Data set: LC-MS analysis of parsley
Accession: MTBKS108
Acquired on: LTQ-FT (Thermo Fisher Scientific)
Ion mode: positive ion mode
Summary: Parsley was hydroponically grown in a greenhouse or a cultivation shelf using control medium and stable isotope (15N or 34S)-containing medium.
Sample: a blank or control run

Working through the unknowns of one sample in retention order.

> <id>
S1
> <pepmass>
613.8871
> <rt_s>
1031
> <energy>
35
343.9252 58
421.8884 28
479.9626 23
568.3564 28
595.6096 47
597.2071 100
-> Likely inorganic or metal-containing ion. Estimated probability 0.65. The spectrum may be mixed.

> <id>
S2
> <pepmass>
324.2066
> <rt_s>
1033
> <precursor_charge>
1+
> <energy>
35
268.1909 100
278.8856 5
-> Ion formula C20H26N3O+; adduct and structure open. A better scan would help confirm this.

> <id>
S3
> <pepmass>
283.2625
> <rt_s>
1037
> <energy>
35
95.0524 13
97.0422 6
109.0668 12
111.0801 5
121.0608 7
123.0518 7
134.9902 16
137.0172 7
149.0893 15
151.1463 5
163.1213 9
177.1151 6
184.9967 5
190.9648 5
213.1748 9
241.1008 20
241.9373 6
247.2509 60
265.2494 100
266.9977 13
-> Ion formula probably C18H35O2+. Some main peaks are unassigned, so the spectrum may be mixed.

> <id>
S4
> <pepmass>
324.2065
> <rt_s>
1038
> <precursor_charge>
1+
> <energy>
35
268.1809 100 (C17H22N3+ (loss of C3H4O))
278.9143 6
-> Ion formula C20H26N3O+; adduct and structure open. Estimated probability 0.92.

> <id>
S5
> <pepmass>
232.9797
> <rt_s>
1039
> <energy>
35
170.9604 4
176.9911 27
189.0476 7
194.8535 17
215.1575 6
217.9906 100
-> Likely inorganic or metal-containing ion. A better scan would help confirm this. Estimated probability 0.78.

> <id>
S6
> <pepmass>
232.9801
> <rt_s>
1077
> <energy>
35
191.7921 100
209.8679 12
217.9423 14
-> Likely inorganic or metal-containing ion. A better scan would help confirm this. Estimated probability 0.78.

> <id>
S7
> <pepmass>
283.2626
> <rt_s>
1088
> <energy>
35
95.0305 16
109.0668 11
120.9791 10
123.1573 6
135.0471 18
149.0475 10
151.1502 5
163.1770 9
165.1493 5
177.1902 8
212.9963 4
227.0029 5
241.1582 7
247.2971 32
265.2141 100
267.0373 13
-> Ion formula C18H35O2+; adduct and structure open. A better scan would help confirm this. Some main peaks are unassigned, so the spectrum may be mixed.

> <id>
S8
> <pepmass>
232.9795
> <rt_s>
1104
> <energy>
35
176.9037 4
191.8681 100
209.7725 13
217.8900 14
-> Likely inorganic or metal-containing ion. A better scan would help confirm this. Estimated probability 0.78.

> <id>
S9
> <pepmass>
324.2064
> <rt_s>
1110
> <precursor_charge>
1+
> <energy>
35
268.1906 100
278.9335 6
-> Ion formula probably C20H26N3O+. A better scan would help confirm this. Some main peaks are unassigned, so the spectrum may be mixed.

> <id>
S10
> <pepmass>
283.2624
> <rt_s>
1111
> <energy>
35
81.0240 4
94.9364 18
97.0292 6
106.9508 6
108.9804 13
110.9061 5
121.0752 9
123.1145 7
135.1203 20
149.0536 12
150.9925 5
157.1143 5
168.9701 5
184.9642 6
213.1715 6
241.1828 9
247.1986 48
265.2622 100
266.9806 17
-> Ion formula probably C18H35O2+. A better scan would help confirm this. Some main peaks are unassigned, so the spectrum may be mixed.

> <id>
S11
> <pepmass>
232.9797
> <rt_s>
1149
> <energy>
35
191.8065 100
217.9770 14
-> Likely inorganic or metal-containing ion. A better scan would help confirm this. Estimated probability 0.78.

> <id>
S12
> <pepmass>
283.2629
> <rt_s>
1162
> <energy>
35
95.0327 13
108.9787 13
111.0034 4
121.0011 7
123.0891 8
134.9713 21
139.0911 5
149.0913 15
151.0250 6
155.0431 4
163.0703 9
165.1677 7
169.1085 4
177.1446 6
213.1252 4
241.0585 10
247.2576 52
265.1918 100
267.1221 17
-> Ion formula probably C18H35O2+. Some main peaks are unassigned, so the spectrum may be mixed.

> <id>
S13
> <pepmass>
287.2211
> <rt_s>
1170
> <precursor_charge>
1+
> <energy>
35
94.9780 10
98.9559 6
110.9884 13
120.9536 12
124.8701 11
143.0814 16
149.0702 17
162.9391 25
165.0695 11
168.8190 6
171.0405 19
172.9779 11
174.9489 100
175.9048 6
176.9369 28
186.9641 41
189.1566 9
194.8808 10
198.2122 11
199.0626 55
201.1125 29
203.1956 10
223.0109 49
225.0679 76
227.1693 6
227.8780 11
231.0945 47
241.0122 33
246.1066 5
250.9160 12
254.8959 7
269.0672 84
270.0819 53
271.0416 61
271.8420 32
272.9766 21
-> Ion formula probably C16H31O4+. Some main peaks are unassigned, so the spectrum may be mixed.

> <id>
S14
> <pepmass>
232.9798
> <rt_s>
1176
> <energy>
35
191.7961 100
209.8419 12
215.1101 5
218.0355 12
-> Likely inorganic or metal-containing ion. Estimated probability 0.80.

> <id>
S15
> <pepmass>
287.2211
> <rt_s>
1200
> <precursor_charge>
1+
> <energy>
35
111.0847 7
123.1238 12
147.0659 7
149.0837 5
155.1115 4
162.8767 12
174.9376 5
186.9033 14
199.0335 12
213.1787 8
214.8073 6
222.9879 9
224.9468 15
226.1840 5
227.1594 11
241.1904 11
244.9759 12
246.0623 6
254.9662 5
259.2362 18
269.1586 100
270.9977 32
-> Ion formula probably C16H31O4+. Some main peaks are unassigned, so the spectrum may be mixed.

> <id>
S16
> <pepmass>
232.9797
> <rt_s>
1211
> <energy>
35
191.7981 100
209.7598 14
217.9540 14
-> Likely inorganic or metal-containing ion. Estimated probability 0.65.
